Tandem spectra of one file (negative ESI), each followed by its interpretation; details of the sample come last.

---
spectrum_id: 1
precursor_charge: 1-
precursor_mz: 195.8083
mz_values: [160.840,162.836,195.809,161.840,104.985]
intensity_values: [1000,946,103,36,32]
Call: Likely inorganic or metal-containing ion. Eluted at 378 s. CE 13.2.

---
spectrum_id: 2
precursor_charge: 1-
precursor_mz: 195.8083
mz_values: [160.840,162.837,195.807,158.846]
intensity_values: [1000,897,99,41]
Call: Likely inorganic or metal-containing ion. Eluted at 400 s. CE 13.2.

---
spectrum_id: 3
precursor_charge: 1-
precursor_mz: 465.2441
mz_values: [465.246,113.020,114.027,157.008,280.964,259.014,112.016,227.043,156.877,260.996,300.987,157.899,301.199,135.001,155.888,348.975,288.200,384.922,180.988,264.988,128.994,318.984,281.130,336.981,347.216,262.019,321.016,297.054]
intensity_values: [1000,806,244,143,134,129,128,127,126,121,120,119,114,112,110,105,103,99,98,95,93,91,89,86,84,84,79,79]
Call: Ion formula probably C25H37O8-. This scan alone may not settle the call. Much of the strong signal is not assigned to this ion. Eluted at 393 s. CE 35.

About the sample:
Organism: Homo sapiens
Instrument: Agilent 6550 QTOF
Material: follicular fluid
Method: RPLC negative mode
Sample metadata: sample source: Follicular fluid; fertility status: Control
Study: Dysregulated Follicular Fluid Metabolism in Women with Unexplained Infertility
